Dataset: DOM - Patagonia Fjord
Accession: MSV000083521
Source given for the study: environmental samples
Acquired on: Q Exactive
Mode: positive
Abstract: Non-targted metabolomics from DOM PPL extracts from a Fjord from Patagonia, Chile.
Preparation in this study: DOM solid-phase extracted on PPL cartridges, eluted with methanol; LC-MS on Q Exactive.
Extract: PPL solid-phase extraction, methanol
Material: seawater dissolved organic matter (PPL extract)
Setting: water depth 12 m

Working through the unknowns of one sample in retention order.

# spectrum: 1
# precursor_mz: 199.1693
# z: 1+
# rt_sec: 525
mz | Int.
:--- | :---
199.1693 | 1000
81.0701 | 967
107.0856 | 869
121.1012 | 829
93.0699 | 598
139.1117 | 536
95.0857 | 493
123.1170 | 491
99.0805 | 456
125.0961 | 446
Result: C12H23O2+; most likely C12H22O2 as [M+H]+. No structure assigned.
Annotated peaks: m/z 81.0701 C6H9+ | m/z 93.0699 C7H9+ | m/z 95.0857 C7H11+ | m/z 99.0805 C6H11O+ | m/z 107.0856 C8H11+ (loss of C4H12O2) | m/z 123.1170 C9H15+ (loss of C3H8O2) | m/z 125.0961 C8H13O+ (loss of C4H10O) | m/z 139.1117 C9H15O+ (loss of C3H8O) | m/z 199.1693 C12H23O2+ (precursor)

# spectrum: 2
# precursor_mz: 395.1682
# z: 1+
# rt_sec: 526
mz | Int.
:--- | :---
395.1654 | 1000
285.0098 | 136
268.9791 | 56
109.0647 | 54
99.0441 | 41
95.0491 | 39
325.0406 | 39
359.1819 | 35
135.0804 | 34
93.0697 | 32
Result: C18H28NaO8+; most likely C18H28O8 as [M+Na]+. No structure assigned. Another ion of the same compound would help confirm this.
Annotated peaks: m/z 93.0697 C7H9+ | m/z 95.0491 C6H7O+ | m/z 99.0441 C5H7O2+ | m/z 109.0647 C7H9O+ | m/z 135.0804 C9H11O+ | m/z 395.1654 C18H28NaO8+ (precursor)

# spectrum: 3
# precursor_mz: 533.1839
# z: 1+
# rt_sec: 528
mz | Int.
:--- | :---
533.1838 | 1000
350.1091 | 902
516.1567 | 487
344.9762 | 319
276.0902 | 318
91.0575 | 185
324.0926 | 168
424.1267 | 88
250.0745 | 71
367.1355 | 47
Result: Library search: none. Formula: undetermined. Mass differences fit NH3 to 516.1567.

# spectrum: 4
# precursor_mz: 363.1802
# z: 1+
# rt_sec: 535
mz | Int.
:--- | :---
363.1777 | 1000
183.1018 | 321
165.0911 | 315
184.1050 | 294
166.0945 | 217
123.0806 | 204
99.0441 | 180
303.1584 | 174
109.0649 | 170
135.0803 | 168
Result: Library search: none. Formula: undetermined. Mass differences fit C2H4O2 to 303.1584. Fragments with one fitting formula: 165.0911 C10H13O2+, 135.0803 C9H11O+, 109.0649 C7H9O+, 99.0441 C5H7O2+.

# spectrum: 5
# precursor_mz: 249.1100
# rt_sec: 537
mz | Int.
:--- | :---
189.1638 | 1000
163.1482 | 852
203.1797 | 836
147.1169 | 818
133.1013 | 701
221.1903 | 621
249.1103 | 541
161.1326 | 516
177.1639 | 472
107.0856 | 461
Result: The ion is C12H18NaO4+. Another ion of the same compound would help confirm this.

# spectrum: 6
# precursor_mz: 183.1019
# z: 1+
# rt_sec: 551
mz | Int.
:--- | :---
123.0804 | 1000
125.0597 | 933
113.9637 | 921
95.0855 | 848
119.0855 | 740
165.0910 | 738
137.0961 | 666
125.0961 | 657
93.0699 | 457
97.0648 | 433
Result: C10H15O3+; most likely C10H14O3 as [M+H]+. No structure assigned.
Annotated peaks: m/z 93.0699 C7H9+ (loss of C3H6O3) | m/z 95.0855 C7H11+ (loss of C3H4O3) | m/z 97.0648 C6H9O+ (loss of C4H6O2) | m/z 119.0855 C9H11+ (loss of CH2O2 + H2O) | m/z 125.0597 C7H9O2+ (loss of C3H6O) | m/z 125.0961 C8H13O+ (loss of C2H2O2) | m/z 137.0961 C9H13O+ (loss of CH2O2) | m/z 165.0910 C10H13O2+ (loss of H2O)

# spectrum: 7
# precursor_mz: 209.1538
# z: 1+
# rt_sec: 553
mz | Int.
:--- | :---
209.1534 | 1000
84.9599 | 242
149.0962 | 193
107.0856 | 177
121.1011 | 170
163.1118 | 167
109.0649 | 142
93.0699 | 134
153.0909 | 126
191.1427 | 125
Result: The ion is C13H21O2+.
Annotated peaks: m/z 93.0699 C7H9+ | m/z 107.0856 C8H11+ | m/z 109.0649 C7H9O+ | m/z 149.0962 C10H13O+ (loss of C3H8O) | m/z 153.0909 C9H13O2+ (loss of C4H8) | m/z 163.1118 C11H15O+ (loss of C2H6O) | m/z 191.1427 C13H19O+ (loss of H2O) | m/z 209.1534 C13H21O2+ (precursor)

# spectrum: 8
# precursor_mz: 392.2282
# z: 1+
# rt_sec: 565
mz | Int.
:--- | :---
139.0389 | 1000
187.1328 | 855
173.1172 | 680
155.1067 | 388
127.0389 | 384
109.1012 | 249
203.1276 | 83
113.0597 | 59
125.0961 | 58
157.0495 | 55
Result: C18H34NO8+; most likely C18H30O8 as [M+NH4]+. No structure assigned.
Annotated peaks: m/z 109.1012 C8H13+ | m/z 113.0597 C6H9O2+ | m/z 125.0961 C8H13O+ | m/z 127.0389 C6H7O3+ | m/z 139.0389 C7H7O3+ | m/z 155.1067 C9H15O2+ | m/z 157.0495 C7H9O4+ | m/z 173.1172 C9H17O3+ | m/z 187.1328 C10H19O3+ | m/z 203.1276 C10H19O4+

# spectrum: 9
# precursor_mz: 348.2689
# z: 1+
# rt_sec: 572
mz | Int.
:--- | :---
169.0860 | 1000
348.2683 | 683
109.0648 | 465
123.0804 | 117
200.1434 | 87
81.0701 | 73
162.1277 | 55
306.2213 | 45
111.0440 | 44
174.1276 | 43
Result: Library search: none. Formula: undetermined. Fragments with one fitting formula: 162.1277 C11H16N+, 109.0648 C7H9O+, 81.0701 C6H9+.

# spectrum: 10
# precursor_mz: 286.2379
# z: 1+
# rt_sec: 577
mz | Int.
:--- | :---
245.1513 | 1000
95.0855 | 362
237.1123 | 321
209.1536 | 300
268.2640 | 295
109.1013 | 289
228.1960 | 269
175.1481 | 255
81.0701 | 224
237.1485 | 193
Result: The ion is C16H32NO3+. A better scan would help confirm this.
Annotated peaks: m/z 81.0701 C6H9+ | m/z 95.0855 C7H11+ | m/z 109.1013 C8H13+ | m/z 175.1481 C13H19+ | m/z 209.1536 C13H21O2+ (loss of C3H11NO) | m/z 228.1960 C13H26NO2+ (loss of C3H6O)

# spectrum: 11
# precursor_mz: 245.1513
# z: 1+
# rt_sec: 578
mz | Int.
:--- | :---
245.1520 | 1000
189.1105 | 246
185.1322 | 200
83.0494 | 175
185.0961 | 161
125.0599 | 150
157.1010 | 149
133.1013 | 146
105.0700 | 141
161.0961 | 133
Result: C14H22NaO2+; most likely C14H22O2 as [M+Na]+. No structure assigned. Another ion of the same compound would help confirm this.
Annotated peaks: m/z 83.0494 C5H7O+ | m/z 105.0700 C8H9+ | m/z 125.0599 C7H9O2+ | m/z 133.1013 C10H13+ | m/z 157.1010 C12H13+ (loss of C2H9NaO2) | m/z 161.0961 C11H13O+ (loss of C3H9NaO) | m/z 185.1322 C14H17+ (loss of H5NaO2) | m/z 245.1520 C14H22NaO2+ (precursor)

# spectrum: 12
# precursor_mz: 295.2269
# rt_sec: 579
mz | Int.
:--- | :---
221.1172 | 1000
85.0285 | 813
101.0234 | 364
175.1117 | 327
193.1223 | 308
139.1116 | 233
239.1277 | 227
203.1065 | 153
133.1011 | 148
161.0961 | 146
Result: The ion is C18H31O3+. Another ion of the same compound would help confirm this.
Annotated peaks: m/z 85.0285 C4H5O2+ | m/z 101.0234 C4H5O3+ | m/z 133.1011 C10H13+ | m/z 139.1116 C9H15O+ | m/z 161.0961 C11H13O+ | m/z 193.1223 C12H17O2+

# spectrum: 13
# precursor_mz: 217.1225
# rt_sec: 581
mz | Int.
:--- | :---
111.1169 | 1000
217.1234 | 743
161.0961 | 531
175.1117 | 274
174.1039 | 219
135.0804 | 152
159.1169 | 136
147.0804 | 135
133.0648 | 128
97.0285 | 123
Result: The ion is C14H17O2+.
Annotated peaks: m/z 97.0285 C5H5O2+ | m/z 133.0648 C9H9O+ (loss of C5H8O) | m/z 135.0804 C9H11O+ (loss of C5H6O) | m/z 147.0804 C10H11O+ (loss of C4H6O) | m/z 159.1169 C12H15+ (loss of C2H2O2) | m/z 161.0961 C11H13O+ (loss of C3H4O) | m/z 174.1039 C12H14O+• | m/z 175.1117 C12H15O+ (loss of C2H2O) | m/z 217.1234 C14H17O2+ (precursor)

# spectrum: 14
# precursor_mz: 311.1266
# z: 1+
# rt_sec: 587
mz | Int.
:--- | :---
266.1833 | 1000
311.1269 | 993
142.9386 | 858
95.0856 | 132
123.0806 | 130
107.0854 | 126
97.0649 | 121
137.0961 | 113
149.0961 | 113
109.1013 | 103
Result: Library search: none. Formula: undetermined. Fragments with one fitting formula: 149.0961 C10H13O+, 137.0961 C9H13O+, 109.1013 C8H13+, 107.0854 C8H11+, 97.0649 C6H9O+, 95.0856 C7H11+.

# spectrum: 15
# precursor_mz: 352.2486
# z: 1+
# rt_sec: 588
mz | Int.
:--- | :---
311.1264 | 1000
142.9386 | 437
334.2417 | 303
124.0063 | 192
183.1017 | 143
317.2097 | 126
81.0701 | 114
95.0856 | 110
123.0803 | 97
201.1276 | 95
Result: The ion is C20H34NO4+. Some main peaks are unassigned, so the spectrum may be mixed.

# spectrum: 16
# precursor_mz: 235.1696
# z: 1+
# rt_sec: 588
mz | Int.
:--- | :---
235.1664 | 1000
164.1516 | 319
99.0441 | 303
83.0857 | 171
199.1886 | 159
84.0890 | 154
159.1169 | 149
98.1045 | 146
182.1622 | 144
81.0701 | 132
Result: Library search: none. Formula: undetermined. Fragments with one fitting formula: 159.1169 C12H15+, 99.0441 C5H7O2+, 83.0857 C6H11+, 81.0701 C6H9+.

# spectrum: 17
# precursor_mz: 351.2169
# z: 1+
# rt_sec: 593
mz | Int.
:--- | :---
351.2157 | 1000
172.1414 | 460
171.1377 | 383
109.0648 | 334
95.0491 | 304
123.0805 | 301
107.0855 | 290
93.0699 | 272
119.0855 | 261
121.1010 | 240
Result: C20H31O5+; most likely C20H30O5 as [M+H]+. No structure assigned.
Annotated peaks: m/z 93.0699 C7H9+ | m/z 95.0491 C6H7O+ | m/z 107.0855 C8H11+ | m/z 109.0648 C7H9O+ | m/z 119.0855 C9H11+ | m/z 171.1377 C10H19O2+ | m/z 351.2157 C20H31O5+ (precursor)

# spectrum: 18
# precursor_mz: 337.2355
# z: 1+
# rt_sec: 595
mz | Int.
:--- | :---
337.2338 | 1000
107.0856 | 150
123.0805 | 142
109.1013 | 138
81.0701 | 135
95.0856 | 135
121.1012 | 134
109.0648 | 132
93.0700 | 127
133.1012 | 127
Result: Tentative composition C18H34NaO4+. This spectrum alone may not be enough to confirm it.
Annotated peaks: m/z 81.0701 C6H9+ | m/z 93.0700 C7H9+ | m/z 95.0856 C7H11+ | m/z 107.0856 C8H11+ | m/z 109.0648 C7H9O+ | m/z 109.1013 C8H13+ | m/z 133.1012 C10H13+ | m/z 337.2338 C18H34NaO4+ (precursor)

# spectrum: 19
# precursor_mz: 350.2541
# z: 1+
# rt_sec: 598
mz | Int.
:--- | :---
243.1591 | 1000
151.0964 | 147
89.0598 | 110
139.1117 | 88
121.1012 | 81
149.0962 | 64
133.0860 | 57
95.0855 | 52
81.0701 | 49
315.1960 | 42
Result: Tentative composition C17H36NO6+. Another ion of the same compound would help confirm this. Some main peaks are unassigned, so the spectrum may be mixed.

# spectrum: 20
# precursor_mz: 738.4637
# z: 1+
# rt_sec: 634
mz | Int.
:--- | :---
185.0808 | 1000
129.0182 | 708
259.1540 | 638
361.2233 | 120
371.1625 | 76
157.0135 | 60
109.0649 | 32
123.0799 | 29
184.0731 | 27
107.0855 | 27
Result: Likely Tributyl citrate, CCCCOC(=O)CC(O)(CC(=O)OCCCC)C(=O)OCCCC or a close isomer (C18H32O7, [2M+NH4]+). Class: Carboxylic acids and derivatives. Another ion of the same compound would help confirm this.
Annotated peaks: m/z 129.0182 C5H5O4+ | m/z 157.0135 C6H5O5+ | m/z 185.0808 C9H13O4+ | m/z 259.1540 C13H23O5+

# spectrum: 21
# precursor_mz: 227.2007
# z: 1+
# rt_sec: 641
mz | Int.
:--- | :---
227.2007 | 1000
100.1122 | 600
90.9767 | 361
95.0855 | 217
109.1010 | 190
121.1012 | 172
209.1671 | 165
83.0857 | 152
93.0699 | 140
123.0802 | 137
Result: C14H27O2+; most likely C14H26O2 as [M+H]+. No structure assigned.
Annotated peaks: m/z 83.0857 C6H11+ | m/z 93.0699 C7H9+ | m/z 95.0855 C7H11+ | m/z 109.1010 C8H13+ | m/z 227.2007 C14H27O2+ (precursor)

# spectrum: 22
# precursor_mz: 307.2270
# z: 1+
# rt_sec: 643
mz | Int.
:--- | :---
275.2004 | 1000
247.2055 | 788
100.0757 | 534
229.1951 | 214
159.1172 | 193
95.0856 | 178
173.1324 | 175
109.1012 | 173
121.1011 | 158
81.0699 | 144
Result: C19H31O3+; most likely C19H30O3 as [M+H]+. No structure assigned.
Annotated peaks: m/z 81.0699 C6H9+ | m/z 95.0856 C7H11+ | m/z 109.1012 C8H13+ | m/z 159.1172 C12H15+ | m/z 173.1324 C13H17+ | m/z 229.1951 C17H25+ (loss of C2H6O3) | m/z 247.2055 C17H27O+ (loss of C2H4O2) | m/z 275.2004 C18H27O2+ (loss of CH4O)

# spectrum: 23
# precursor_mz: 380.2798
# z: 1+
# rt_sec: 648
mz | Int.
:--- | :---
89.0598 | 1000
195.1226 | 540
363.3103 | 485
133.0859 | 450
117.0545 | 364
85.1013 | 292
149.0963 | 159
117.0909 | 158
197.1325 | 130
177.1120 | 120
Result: C22H38NO4+; most likely C22H34O4 as [M+NH4]+. No structure assigned.
Annotated peaks: m/z 85.1013 C6H13+ | m/z 117.0545 C5H9O3+ | m/z 117.0909 C6H13O2+ | m/z 149.0963 C10H13O+ | m/z 197.1325 C15H17+

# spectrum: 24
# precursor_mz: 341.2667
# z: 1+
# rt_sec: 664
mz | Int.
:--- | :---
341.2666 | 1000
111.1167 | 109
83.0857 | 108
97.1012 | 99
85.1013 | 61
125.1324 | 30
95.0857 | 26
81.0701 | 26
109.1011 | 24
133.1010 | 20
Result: Likely Triethylene Glycol Monododecyl Ether, CCCCCCCCCCCCOCCOCCOCCO or a close isomer (C18H38O4, [M+Na]+). Another ion of the same compound would help confirm this.
Annotated peaks: m/z 81.0701 C6H9+ | m/z 83.0857 C6H11+ | m/z 85.1013 C6H13+ | m/z 95.0857 C7H11+ | m/z 97.1012 C7H13+ | m/z 109.1011 C8H13+ | m/z 111.1167 C8H15+ | m/z 125.1324 C9H17+ | m/z 133.1010 C10H13+ | m/z 341.2666 C18H38NaO4+ (precursor)

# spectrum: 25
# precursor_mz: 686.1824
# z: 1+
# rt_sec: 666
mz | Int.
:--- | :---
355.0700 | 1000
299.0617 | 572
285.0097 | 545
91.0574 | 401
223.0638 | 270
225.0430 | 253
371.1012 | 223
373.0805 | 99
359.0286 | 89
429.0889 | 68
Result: Likely siloxane background ion.

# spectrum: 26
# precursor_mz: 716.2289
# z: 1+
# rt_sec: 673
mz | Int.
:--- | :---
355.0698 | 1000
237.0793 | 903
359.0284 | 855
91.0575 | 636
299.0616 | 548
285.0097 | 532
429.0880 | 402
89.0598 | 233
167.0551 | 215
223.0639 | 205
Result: Likely siloxane background ion.

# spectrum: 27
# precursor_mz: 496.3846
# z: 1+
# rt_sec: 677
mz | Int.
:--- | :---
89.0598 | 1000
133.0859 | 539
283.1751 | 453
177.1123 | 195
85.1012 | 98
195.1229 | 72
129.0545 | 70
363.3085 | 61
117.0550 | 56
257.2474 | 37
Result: C25H54NO8+; most likely C25H50O8 as [M+NH4]+. No structure assigned.
Annotated peaks: m/z 85.1012 C6H13+ | m/z 89.0598 C4H9O2+ | m/z 117.0550 C5H9O3+ | m/z 129.0545 C6H9O3+ | m/z 133.0859 C6H13O3+ | m/z 177.1123 C8H17O4+ | m/z 195.1229 C8H19O5+ | m/z 283.1751 C12H27O7+

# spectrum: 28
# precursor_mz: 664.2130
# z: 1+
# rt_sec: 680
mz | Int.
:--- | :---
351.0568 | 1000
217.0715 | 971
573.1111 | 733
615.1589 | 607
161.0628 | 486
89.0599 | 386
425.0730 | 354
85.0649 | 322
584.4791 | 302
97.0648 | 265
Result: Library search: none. Formula: undetermined. Fragments with one fitting formula: 97.0648 C6H9O+, 89.0599 C4H9O2+, 85.0649 C5H9O+. Possible markers: 89.0599 (polyethylene glycol unit).

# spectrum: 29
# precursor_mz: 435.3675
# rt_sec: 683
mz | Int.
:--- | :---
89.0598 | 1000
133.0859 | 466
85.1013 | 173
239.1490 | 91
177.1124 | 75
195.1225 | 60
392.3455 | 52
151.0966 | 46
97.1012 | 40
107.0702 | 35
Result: Tentatively CCCCCCCCCCCCCCOCCOCCOCCOCCOCCO or a related isomer (C24H50O6, [M+H]+). Class: Organooxygen compounds.
Annotated peaks: m/z 85.1013 C6H13+ | m/z 151.0966 C6H15O4+ | m/z 195.1225 C8H19O5+ | m/z 239.1490 C10H23O6+
Ranked candidates for C24H50O6 [M+H]+: 0.57 CCCCCCCCCCCCCCOCCOCCOCCOCCOCCO | 0.43 not listed

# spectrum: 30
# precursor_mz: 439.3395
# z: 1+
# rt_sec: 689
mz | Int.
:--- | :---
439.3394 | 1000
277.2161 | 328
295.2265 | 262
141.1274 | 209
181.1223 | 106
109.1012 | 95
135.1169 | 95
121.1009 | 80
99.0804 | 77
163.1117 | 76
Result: C24H48NaO5+; most likely C24H48O5 as [M+Na]+. No structure assigned. Another ion of the same compound would help confirm this.
Annotated peaks: m/z 99.0804 C6H11O+ | m/z 109.1012 C8H13+ | m/z 135.1169 C10H15+ | m/z 141.1274 C9H17O+ | m/z 163.1117 C11H15O+ | m/z 181.1223 C11H17O2+ | m/z 439.3394 C24H48NaO5+ (precursor)
